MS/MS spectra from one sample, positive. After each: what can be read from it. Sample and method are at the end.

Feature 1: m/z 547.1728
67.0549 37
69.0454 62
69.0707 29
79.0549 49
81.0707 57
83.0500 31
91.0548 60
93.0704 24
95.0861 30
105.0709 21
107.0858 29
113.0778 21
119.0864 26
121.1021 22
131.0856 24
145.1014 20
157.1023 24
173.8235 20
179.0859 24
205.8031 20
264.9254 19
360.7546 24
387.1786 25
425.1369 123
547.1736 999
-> Small ions: 145.1014 C11H13+, 131.0856 C10H11+, 107.0858 C8H11+, 95.0861 C7H11+, 93.0704 C7H9+, 91.0548 C7H7+. Commonly read as 91.0548 (benzyl or tropylium), though other structures fit. CE 27.5.

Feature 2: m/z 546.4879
55.0551 217 C4H7+
67.0550 430 C5H7+
69.0707 290 C5H9+
79.0550 212 C6H7+
81.0706 999 C6H9+
83.0862 239 C6H11+
91.0548 210 C7H7+
93.0704 384 C7H9+
95.0860 737 C7H11+
97.1017 117 C7H13+
105.0704 291 C8H9+
107.0859 437 C8H11+
109.1015 562 C8H13+
119.0860 321 C9H11+
121.1015 392 C9H13+
123.1170 345 C9H15+
135.1169 246 C10H15+
147.1170 397 C11H15+
149.1328 418 C11H17+
161.1324 132 C12H17+
162.1906 113
163.1480 187 C12H19+
203.1794 746 C15H23+
221.1899 563 C15H25O+
433.2396 111
445.2042 145
461.2333 156
462.1048 123
-> Ion formula probably C35H64NO3+. CE 27.5.

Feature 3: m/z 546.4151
55.0552 286 C4H7+
67.0551 476 C5H7+
69.0707 302 C5H9+
79.0548 310 C6H7+
81.0705 673 C6H9+
83.0862 174 C6H11+
91.0550 273 C7H7+
93.0703 517 C7H9+
95.0860 814 C7H11+
105.0703 311 C8H9+
107.0861 443 C8H11+
109.1019 256 C8H13+
115.0757 134 C6H11O2+
119.0859 383 C9H11+
121.1016 405 C9H13+
131.0857 145 C10H11+
133.1013 282 C10H13+
135.1165 133 C10H15+
145.1007 282 C11H13+
147.1170 229 C11H15+
157.1016 192 C12H13+
159.1168 266 C12H15+
171.1168 205 C13H15+
173.1327 207 C13H17+
179.1426 143 C12H19O+
199.1485 131 C15H19+
465.3355 225
483.3461 999
-> Ion formula probably C33H56NO5+. CE 27.5.

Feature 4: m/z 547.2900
67.0549 359 C5H7+
69.0694 485 C5H9+
69.0735 178
81.0706 236 C6H9+
91.0549 167 C7H7+
93.0705 255 C7H9+
95.0863 303 C7H11+
105.0704 183 C8H9+
107.0860 226 C8H11+
119.0858 183 C9H11+
123.0809 190 C8H11O+
143.0858 238 C11H11+
145.1016 221 C11H13+
147.1169 156 C11H15+
155.0855 180 C12H11+
157.1012 200 C12H13+
159.1172 204 C12H15+
169.1013 198 C13H13+
183.1176 156 C14H15+
195.1167 184 C15H15+
207.1169 170 C16H15+
209.1327 184 C16H17+
223.1481 156 C17H19+
295.1701 221 C20H23O2+
389.2466 155
417.2412 404
435.2526 999 C28H35O4+ loss of C2H8O5
453.2629 551 C28H37O5+ loss of C2H6O4
-> C30H43O9+; most likely C30H42O9 as [M+H]+. No structure assigned. CE 27.5.

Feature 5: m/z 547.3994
55.0551 309 C4H7+
67.0551 999 C5H7+
69.0707 256 C5H9+
71.0499 460 C4H7O+
79.0549 607 C6H7+
81.0342 156 C5H5O+
81.0706 623 C6H9+
83.0863 139 C6H11+
91.0548 490 C7H7+
93.0704 605 C7H9+
95.0498 173 C6H7O+
95.0861 480 C7H11+
105.0703 272 C8H9+
107.0860 331 C8H11+
109.1016 548 C8H13+
117.0702 114 C9H9+
119.0858 305 C9H11+
121.1014 252 C9H13+
131.0857 149 C10H11+
133.1013 135 C10H13+
135.1169 240 C10H15+
137.0961 215 C9H13O+
145.1012 204 C11H13+
159.1169 117 C12H15+
267.1591 132 C15H23O4+
503.3729 139 C31H51O5+ loss of C2H4O
529.3887 191 C33H53O5+ loss of H2O
547.4005 562 C33H55O6+ (precursor)
-> Ion formula probably C33H55O6+. CE 27.5.

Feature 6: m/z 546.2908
69.0344 232 C4H5O+
81.0704 303 C6H9+
91.0547 192 C7H7+
93.0706 125 C7H9+
105.0704 263 C8H9+
109.0654 151 C7H9O+
119.0861 194 C9H11+
133.1014 118 C10H13+
137.0594 342 C8H9O2+
143.0858 144 C11H11+
155.0854 118 C12H11+
157.1013 159 C12H13+
159.0809 127 C11H11O+
159.1173 151 C12H15+
173.0966 170 C12H13O+
203.0524 207
235.1694 452 C15H23O2+
265.1089 144
410.2047 114
438.2011 138
440.2143 114 C18H34NO11+ loss of C8H10
450.2010 157
453.2274 323
456.2121 127
468.2109 276
486.2204 999
492.2106 181
510.2207 142
-> Ion formula probably C26H44NO11+. CE 27.5.

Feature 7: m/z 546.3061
55.0551 157 C4H7+
67.0550 47 C5H7+
69.0992 43
81.0705 42 C6H9+
83.0498 999 C5H7O+
91.0548 60 C7H7+
93.0705 69 C7H9+
95.0861 103 C7H11+
103.0548 48 C8H7+
105.0703 86 C8H9+
107.0860 59 C8H11+
119.0857 80 C9H11+
131.0493 77 C9H7O+
131.0857 50 C10H11+
133.1013 45 C10H13+
143.0858 57 C11H11+
145.1012 67 C11H13+
157.1014 65 C12H13+
159.1170 70 C12H15+
161.0965 53 C11H13O+
169.1011 47 C13H13+
171.1166 49 C13H15+
183.1169 56 C14H15+
185.1325 76 C14H17+
187.1116 45 C13H15O+
327.1960 53 C21H27O3+
407.2582 121 C27H35O3+ loss of C3H9NO5
-> C30H44NO8+; most likely C30H40O8 as [M+NH4]+. No structure assigned. CE 27.5.

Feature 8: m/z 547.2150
83.0110 10 C2H4NaO2+
95.0110 19 C3H4NaO2+
113.0212 36 C3H6NaO3+
123.0442 11 C7H7O2+
131.0495 7 C9H7O+
141.0524 14 C5H10NaO3+
147.0450 7 C9H7O2+
151.0389 57 C8H7O3+
159.0420 11 C8H8NaO2+
160.0758 6
169.0475 39 C6H10NaO4+
185.0424 14 C6H10NaO5+
185.0565 5
187.0579 10 C6H12NaO5+
189.0534 5 C9H10NaO3+
204.0756 43 C10H13NaO3+•
219.1016 60 C13H15O3+
349.1263 10 C16H22NaO7+ loss of C10H14O4
361.0239 15
401.1575 15 C20H26NaO7+ loss of C6H10O4
547.2147 999 C26H36NaO11+ (precursor)
-> Ion formula probably C26H36NaO11+. CE 27.5.

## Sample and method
Species named by the depositors: Schisandra chinensis
Acquired on: Q Exactive
Dataset: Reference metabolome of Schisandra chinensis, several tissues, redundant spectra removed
